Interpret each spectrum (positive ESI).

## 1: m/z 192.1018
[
[105.0698,1] [C8H9+ (loss of C3H5NO2)]
[119.0854,1] [C9H11+ (loss of C2H3NO2)]
[128.0305,1]
[131.0854,2] [C10H11+ (loss of CH3NO2)]
[133.1010,2] [C10H13+ (loss of CHNO2)]
[135.0801,1] [C9H11O+ (loss of C2H3NO)]
[136.0754,2] [C8H10NO+ (loss of C3H4O)]
[137.0358,4]
[145.1009,2]
[147.0801,1] [C10H11O+ (loss of CH3NO)]
[147.1165,1]
[148.0754,15] [C9H10NO+ (loss of C2H4O)]
[150.0908,1] [C9H12NO+ (loss of C2H2O)]
[163.0748,1] [C10H11O2+ (loss of CH3N)]
[163.1112,2]
[164.1049,1]
[165.0544,2]
[173.0960,1]
[174.0547,7]
[174.0900,2] [C11H12NO+ (loss of H2O)]
[175.1111,1]
[192.1015,100] [C11H14NO2+ precursor]
]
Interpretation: Best ion formula, uncertain: C11H14NO2+. Retention time: 181 s.

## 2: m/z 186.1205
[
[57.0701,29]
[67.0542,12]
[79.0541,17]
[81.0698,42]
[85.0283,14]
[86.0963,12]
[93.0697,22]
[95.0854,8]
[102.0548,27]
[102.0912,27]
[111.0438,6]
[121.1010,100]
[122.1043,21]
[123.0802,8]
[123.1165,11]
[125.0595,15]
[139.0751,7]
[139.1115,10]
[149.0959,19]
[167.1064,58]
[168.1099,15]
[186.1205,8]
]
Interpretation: Small ions: 102.0912 C5H12NO+, 86.0963 C5H12N+, 57.0701 C4H9+. Formula: undetermined. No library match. Retention time: 182 s.

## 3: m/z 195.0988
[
[69.0447,4] [C3H5N2+]
[98.0711,3]
[109.0646,3]
[109.1009,1]
[123.0663,1]
[135.0913,3]
[136.0617,1]
[137.0959,6]
[138.0772,1]
[149.0597,1]
[149.1069,4]
[150.0909,1]
[154.1223,14]
[165.0880,100] [C6H9N6+ (loss of CH2O)]
[166.0924,4]
[167.0335,4]
[177.0543,3]
[177.1022,4]
[177.1384,3]
[178.0858,3]
]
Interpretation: Best ion formula, uncertain: C7H11N6O+. May be an in-source fragment. Retention time: 182 s.

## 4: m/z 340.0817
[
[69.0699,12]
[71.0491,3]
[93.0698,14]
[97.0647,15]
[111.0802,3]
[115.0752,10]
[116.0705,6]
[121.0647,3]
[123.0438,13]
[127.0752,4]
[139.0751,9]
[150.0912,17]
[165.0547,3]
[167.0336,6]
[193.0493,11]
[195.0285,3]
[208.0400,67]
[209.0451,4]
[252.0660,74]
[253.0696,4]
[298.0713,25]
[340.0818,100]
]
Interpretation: Precursor loses C2H2O to 298.0713, C5H8O4 to 208.0400. Small ions: 127.0752 C7H11O2+, 123.0438 C7H7O2+, 116.0705 C5H10NO2+, 115.0752 C6H11O2+, 97.0647 C6H9O+, 93.0698 C7H9+, 69.0699 C5H9+. Formula candidates: C15H15FNO7+ (100% of fragment height). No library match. Retention time: 182 s.

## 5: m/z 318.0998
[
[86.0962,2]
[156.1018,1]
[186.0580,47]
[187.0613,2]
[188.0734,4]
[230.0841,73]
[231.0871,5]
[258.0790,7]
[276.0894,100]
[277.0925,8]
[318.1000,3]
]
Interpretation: Precursor loses C2H2O to 276.0894, C5H8O4 to 186.0580. Formula candidates: C13H20NO6S+ (83% of fragment height). Top candidate: [M+H]+ of C13H19NO6S. Under C13H20NO6S+: assigned ions: 276.0894 C11H18NO5S+, 258.0790 C11H16NO4S+, 230.0841 C10H16NO3S+, 186.0580 C8H12NO2S+. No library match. Retention time: 183 s.

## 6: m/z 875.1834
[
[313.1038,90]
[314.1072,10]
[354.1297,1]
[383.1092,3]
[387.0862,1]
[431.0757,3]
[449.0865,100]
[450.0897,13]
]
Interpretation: Best ion formula, uncertain: C38H44NaO18S2+. Retention time: 183 s.

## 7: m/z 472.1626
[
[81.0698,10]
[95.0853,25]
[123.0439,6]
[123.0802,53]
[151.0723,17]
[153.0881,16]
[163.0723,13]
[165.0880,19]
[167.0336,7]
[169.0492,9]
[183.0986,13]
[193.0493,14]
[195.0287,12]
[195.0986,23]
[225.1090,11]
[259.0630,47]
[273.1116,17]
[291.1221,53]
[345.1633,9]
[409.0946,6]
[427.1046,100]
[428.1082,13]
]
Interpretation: Precursor loses C2H7N to 427.1046. Small ions: 169.0492 C8H9O4+, 123.0802 C8H11O+, 123.0439 C7H7O2+, 95.0853 C7H11+, 81.0698 C6H9+. Formula: undetermined. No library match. Retention time: 184 s.

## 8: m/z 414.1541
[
[55.0545,15] [C4H7+]
[69.0699,3]
[81.0697,29] [C6H9+]
[86.0961,3]
[95.0853,9] [C7H11+]
[97.1010,14] [C7H13+]
[99.0803,34] [C6H11O+]
[100.0836,5]
[123.0439,3]
[123.0802,6] [C8H11O+]
[124.0391,39] [C6H6NO2+]
[167.0335,80] [C8H7O4+]
[168.0369,5]
[189.0543,4]
[193.0493,5] [C10H9O4+]
[195.0285,100] [C9H7O5+]
[196.0317,6]
[205.0485,4]
[225.1591,3]
[273.1119,5] [C16H17O4+]
[291.1220,9] [C16H19O5+]
[414.1542,82] [C22H24NO7+ precursor]
]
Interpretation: C22H24NO7+; most likely C22H23NO7 as [M+H]+. No structure assigned. Retention time: 185 s.

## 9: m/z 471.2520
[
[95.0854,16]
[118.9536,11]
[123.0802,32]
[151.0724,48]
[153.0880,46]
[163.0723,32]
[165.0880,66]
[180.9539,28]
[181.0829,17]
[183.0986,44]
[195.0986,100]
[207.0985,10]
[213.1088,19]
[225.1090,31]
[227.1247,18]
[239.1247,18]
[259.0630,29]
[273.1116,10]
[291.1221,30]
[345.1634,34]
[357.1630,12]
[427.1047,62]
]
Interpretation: Small ions: 123.0802 C8H11O+, 95.0854 C7H11+. Formula: undetermined. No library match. Retention time: 185 s.

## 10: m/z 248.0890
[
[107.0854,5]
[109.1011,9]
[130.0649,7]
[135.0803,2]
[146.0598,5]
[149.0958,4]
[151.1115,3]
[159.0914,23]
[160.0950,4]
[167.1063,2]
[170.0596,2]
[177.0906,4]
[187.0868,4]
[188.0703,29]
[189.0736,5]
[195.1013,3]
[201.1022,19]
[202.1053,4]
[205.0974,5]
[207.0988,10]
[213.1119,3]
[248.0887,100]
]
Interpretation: Best ion formula, uncertain: C11H15NNaO4+. Retention time: 187 s.

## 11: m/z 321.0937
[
[67.0542,4] [C5H7+]
[69.0698,8] [C5H9+]
[81.0698,2] [C6H9+]
[85.0283,4] [C4H5O2+]
[93.0698,2] [C7H9+]
[95.0490,8] [C6H7O+]
[95.0854,15] [C7H11+]
[102.0912,3]
[111.0803,4] [C7H11O+]
[121.0646,4] [C8H9O+]
[123.1166,2] [C9H15+]
[167.0336,12] [C8H7O4+]
[193.0493,2] [C10H9O4+]
[195.0285,15] [C9H7O5+]
[203.0334,4] [C11H7O4+]
[232.0794,2]
[235.0597,2] [C12H11O5+ (loss of C2H7NaO2)]
[247.0596,3] [C13H11O5+ (loss of CH7NaO2)]
[278.0855,3]
[289.1065,10]
[303.0858,2]
[321.0941,100] [C14H18NaO7+ precursor]
]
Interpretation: Best ion formula, uncertain: C14H18NaO7+. This scan alone may not settle the call. Retention time: 187 s.

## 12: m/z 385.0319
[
[81.0698,2] [C6H9+]
[86.0962,1] [C5H12N+]
[93.0697,1] [C7H9+]
[95.0854,2] [C7H11+]
[102.0914,3] [C5H12NO+]
[118.0860,2] [C5H12NO2+]
[123.0439,1] [C7H7O2+]
[134.0599,1] [C8H8NO+]
[139.0739,2]
[151.0726,1] [C7H12NaO2+]
[151.0841,1] [C6H12N2NaO+]
[215.0727,1]
[216.0769,2]
[289.0130,5] [C11H11Cl2N2O3+ (loss of C3H5NaO2)]
[325.0110,20] [C12H12Cl2N2NaO3+ (loss of C2H4O2)]
[326.0130,2]
[345.0942,6]
[348.0956,1]
[349.1015,2]
[353.1166,2]
[363.0768,2]
[385.0321,100] [C14H16Cl2N2NaO5+ precursor]
]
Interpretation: Best ion formula, uncertain: C14H16Cl2N2NaO5+. Another ion of the same compound would help confirm this. Retention time: 187 s.

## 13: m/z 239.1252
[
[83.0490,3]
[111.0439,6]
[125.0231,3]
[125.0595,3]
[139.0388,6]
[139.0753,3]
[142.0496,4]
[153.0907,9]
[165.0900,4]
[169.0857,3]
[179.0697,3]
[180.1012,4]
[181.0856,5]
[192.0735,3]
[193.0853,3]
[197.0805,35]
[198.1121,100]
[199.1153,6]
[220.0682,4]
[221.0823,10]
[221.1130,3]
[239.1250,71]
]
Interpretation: Ion formula C11H20NaO4+; adduct and structure open. Another ion of the same compound would help confirm this. Much of the strong signal is not assigned to this ion. Retention time: 187 s.

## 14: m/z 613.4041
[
[76.0756,2]
[81.0698,4] [C6H9+]
[84.0806,13] [C5H10N+]
[115.0388,1]
[116.1068,100] [C6H14NO+]
[117.1101,3]
[123.1166,14] [C9H15+]
[142.1224,5] [C8H16NO+]
[159.0649,2]
[166.1587,3]
[198.1849,3]
[202.1070,2]
[216.1226,14] [C10H18NO4+]
[242.1382,1]
[298.2006,9] [C16H28NO4+]
[324.2160,1]
[399.2841,3]
[416.2275,1]
[613.4036,45] [C32H57N2O9+ precursor]
]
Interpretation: Best ion formula, uncertain: C32H57N2O9+. Retention time: 188 s.

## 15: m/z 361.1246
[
[81.0697,1] [C6H9+]
[84.0805,1]
[99.0440,1] [C5H7O2+]
[116.1068,2]
[119.0854,1] [C9H11+]
[123.1169,1] [C9H15+]
[159.0649,2] [C7H11O4+]
[177.1275,1] [C12H17O+]
[191.0307,1] [C8H8NaO4+]
[193.1219,2] [C12H17O2+]
[204.0389,1]
[221.1165,1] [C13H17O3+]
[273.1233,1]
[283.1054,1]
[301.1177,1]
[311.0885,1]
[319.0767,1]
[321.0937,12] [C14H18NaO7+ (loss of C3H4)]
[326.1009,1]
[329.0990,3] [C16H18NaO6+ (loss of CH4O)]
[343.1196,1]
[361.1248,100] [C17H22NaO7+ precursor]
]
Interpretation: Best ion formula, uncertain: C17H22NaO7+. Retention time: 188 s.

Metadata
Source: Alternaria
Mass spectrometer: Q Exactive
Study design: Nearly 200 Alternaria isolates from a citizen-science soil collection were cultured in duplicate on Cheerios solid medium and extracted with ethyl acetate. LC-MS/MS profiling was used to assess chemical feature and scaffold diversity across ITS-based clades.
Material: fungal culture extract
Time: 3 weeks
Extract: ethyl acetate
Method: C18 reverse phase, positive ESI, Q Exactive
Dataset: Chemical and Genetic Fungal Diversity
